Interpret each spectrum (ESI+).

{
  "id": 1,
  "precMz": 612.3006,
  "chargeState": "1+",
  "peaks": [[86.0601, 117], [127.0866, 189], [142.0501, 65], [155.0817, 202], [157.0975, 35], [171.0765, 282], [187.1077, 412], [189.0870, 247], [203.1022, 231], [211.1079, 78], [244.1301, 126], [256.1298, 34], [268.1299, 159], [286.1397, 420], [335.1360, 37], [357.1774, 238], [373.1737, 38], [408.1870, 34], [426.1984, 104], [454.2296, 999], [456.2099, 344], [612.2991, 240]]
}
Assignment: C26H42N7O10+; most likely C26H41N7O10 as [M+H]+. No structure assigned. This scan alone may not settle the call. Confidence 0.72. It comes off at 0.7 min.
Peak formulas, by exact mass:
  612.2991: C26H42N7O10+ precursor
  456.2099: C19H30N5O8+ (loss of C7H12N2O2)
  454.2296: C20H32N5O7+ (loss of C6H10N2O3)
  426.1984: C18H28N5O7+ (loss of C8H14N2O3)
  357.1774: C15H25N4O6+
  286.1397: C12H20N3O5+
  211.1079: C10H15N2O3+
  203.1022: C8H15N2O4+
  189.0870: C7H13N2O4+
  187.1077: C8H15N2O3+
  171.0765: C7H11N2O3+
  155.0817: C7H11N2O2+
  142.0501: C6H8NO3+
  127.0866: C6H11N2O+
  86.0601: C4H8NO+

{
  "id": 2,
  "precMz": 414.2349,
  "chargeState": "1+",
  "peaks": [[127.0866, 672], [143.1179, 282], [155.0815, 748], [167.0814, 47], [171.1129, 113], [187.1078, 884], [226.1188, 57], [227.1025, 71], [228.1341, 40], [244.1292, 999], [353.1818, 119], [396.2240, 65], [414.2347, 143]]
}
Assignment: [M+H]+ of C18H31N5O6; probably CC(N)C(=O)NC(C(=O)NCC(=O)N1CCCC1C(=O)NC(C)C(=O)O)C(C)C or a near isomer. Likely class: Polypeptides. Confidence 0.73. It comes off at 0.8 min.
Chance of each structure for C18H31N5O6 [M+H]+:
  73% CC(N)C(=O)NC(C(=O)NCC(=O)N1CCCC1C(=O)NC(C)C(=O)O)C(C)C
  27% none of these
Peak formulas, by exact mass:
  414.2347: C18H32N5O6+ precursor
  396.2240: C18H30N5O5+ (loss of H2O)
  353.1818: C16H25N4O5+ (loss of C2H7NO)
  244.1292: C10H18N3O4+ (loss of C8H14N2O2)
  228.1341: C10H18N3O3+ (loss of C8H14N2O3)
  227.1025: C10H15N2O4+ (loss of C8H17N3O2)
  226.1188: C10H16N3O3+ (loss of C8H16N2O3)
  187.1078: C8H15N2O3+
  171.1129: C8H15N2O2+
  167.0814: C8H11N2O2+
  155.0815: C7H11N2O2+
  143.1179: C7H15N2O+
  127.0866: C6H11N2O+

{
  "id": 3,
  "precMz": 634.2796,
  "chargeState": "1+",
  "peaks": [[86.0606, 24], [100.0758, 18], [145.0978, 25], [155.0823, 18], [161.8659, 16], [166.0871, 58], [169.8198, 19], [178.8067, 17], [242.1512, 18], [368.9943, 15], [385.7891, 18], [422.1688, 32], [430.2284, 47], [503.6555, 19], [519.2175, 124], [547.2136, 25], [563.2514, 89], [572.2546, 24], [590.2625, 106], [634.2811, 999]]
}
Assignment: Ion formula probably C26H41N7NaO10+. Another ion of the same compound would help confirm this. Confidence 0.53. It comes off at 0.8 min.
Peak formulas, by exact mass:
  634.2811: C26H41N7NaO10+ precursor
  572.2546: C25H37N6NaO8+•
  519.2175: C21H32N6NaO8+ (loss of C5H9NO2)
  242.1512: C14H21NNaO+
  166.0871: C9H12NO2+
  145.0978: C6H13N2O2+
  100.0758: C5H10NO+
  86.0606: C4H8NO+

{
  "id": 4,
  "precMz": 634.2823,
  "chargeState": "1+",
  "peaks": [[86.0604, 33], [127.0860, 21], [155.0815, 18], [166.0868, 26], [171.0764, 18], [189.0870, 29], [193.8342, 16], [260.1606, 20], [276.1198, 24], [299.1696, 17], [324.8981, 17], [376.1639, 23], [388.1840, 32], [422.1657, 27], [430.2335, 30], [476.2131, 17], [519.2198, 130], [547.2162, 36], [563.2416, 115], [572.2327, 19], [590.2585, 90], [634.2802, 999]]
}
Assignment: Ion formula probably C26H41N7NaO10+. Another ion of the same compound would help confirm this. Confidence 0.55. It comes off at 0.8 min.
Peak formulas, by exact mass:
  634.2802: C26H41N7NaO10+ precursor
  572.2327: C25H35N5NaO9+ (loss of CH6N2O)
  563.2416: C23H36N6NaO9+ (loss of C3H5NO)
  547.2162: C24H31N6O9+ (loss of C2H10NNaO)
  376.1639: C20H23N3NaO3+
  171.0764: C7H11N2O3+
  166.0868: C9H12NO2+
  155.0815: C7H11N2O2+
  127.0860: C6H11N2O+
  86.0604: C4H8NO+

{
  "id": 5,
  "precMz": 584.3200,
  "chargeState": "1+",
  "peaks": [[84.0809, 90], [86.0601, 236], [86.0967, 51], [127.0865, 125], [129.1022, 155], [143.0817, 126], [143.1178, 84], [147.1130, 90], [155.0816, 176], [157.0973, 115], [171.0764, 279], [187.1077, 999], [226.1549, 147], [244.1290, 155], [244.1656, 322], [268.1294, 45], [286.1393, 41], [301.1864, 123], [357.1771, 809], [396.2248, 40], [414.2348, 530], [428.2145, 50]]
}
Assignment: By mass alone: 171.0764 C7H11N2O3+, 157.0973 C7H13N2O2+, 155.0816 C7H11N2O2+, 147.1130 C6H15N2O2+, 143.1178 C7H15N2O+, 143.0817 C6H11N2O2+, 129.1022 C6H13N2O+, 127.0865 C6H11N2O+, 86.0967 C5H12N+, 86.0601 C4H8NO+, 84.0809 C5H10N+. It comes off at 0.8 min.

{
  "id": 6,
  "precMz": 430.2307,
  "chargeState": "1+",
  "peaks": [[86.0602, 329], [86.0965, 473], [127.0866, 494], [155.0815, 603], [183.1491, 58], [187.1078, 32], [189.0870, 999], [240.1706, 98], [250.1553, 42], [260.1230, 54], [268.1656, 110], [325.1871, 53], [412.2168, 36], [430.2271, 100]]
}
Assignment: C18H32N5O7+; most likely C18H31N5O7 as [M+H]+. No structure assigned. Likely class: Polypeptides. Confidence 0.76. It comes off at 0.8 min.
Chance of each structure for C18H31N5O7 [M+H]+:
  7% CC(C)CC(NC(=O)C1CCCN1C(=O)CN)C(=O)NCC(=O)NC(CO)C(=O)O
  4% CCC(C)C(NC(=O)C1CCCN1C(=O)CN)C(=O)NCC(=O)NC(CO)C(=O)O
  89% none of these
Peak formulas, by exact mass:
  430.2271: C18H32N5O7+ precursor
  325.1871: C15H25N4O4+ (loss of C3H7NO3)
  268.1656: C13H22N3O3+ (loss of C5H10N2O4)
  250.1553: C13H20N3O2+ (loss of C5H12N2O5)
  240.1706: C12H22N3O2+ (loss of C6H10N2O5)
  189.0870: C7H13N2O4+
  183.1491: C10H19N2O+
  155.0815: C7H11N2O2+
  127.0866: C6H11N2O+
  86.0965: C5H12N+
  86.0602: C4H8NO+

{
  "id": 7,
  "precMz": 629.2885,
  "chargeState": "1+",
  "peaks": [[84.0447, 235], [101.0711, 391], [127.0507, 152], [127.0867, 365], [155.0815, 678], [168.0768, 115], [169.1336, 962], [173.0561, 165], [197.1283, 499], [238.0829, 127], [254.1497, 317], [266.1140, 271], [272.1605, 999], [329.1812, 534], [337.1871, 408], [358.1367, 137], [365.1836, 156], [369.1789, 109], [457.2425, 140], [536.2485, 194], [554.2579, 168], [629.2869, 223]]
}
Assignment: C25H41N8O11+; most likely C25H40N8O11 as [M+H]+. No structure assigned. Confidence 0.82. It comes off at 0.8 min.
Chance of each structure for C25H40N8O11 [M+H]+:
  17% CC(C)C(NC(=O)C1CCCN1C(=O)CNC(=O)C(CCC(N)=O)NC(=O)C(CC(=O)O)NC(=O)CN)C(=O)NCC(=O)O (in silico)
  83% none of these
Peak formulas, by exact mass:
  629.2869: C25H41N8O11+ precursor
  554.2579: C23H36N7O9+ (loss of C2H5NO2)
  536.2485: C23H34N7O8+ (loss of C2H7NO3)
  358.1367: C13H20N5O7+
  272.1605: C12H22N3O4+
  254.1497: C12H20N3O3+
  197.1283: C10H17N2O2+
  173.0561: C6H9N2O4+
  169.1336: C9H17N2O+
  168.0768: C7H10N3O2+
  155.0815: C7H11N2O2+
  127.0867: C6H11N2O+
  127.0507: C5H7N2O2+
  101.0711: C4H9N2O+
  84.0447: C4H6NO+

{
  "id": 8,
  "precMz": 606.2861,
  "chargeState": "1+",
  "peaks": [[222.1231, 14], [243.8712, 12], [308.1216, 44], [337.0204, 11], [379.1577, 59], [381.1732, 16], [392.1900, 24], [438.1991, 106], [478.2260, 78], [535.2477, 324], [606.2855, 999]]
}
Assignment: Ion formula probably C25H41N7NaO9+. Confidence 0.60. It comes off at 0.8 min.
Peak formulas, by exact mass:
  606.2855: C25H41N7NaO9+ precursor
  535.2477: C22H36N6NaO8+ (loss of C3H5NO)
  222.1231: C11H16N3O2+

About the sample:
Organism: Bacillus
Acquired on: Q Exactive
Study design: Interaction between Pseudomonas sp. 1606 and Bacillus velezensis FZB42 grown on solid KB medium. Monocultures, co-cultures with FZB42 and mutants, and interaction areas were sampled at 24 h and 48 h.
Preparation in this study: Bacteria grown on solid KB agar; agar extracts analysed by LC-MS/MS on a Q Exactive.
Time: 24 h
Study: Pseud Bac interaction
Accession: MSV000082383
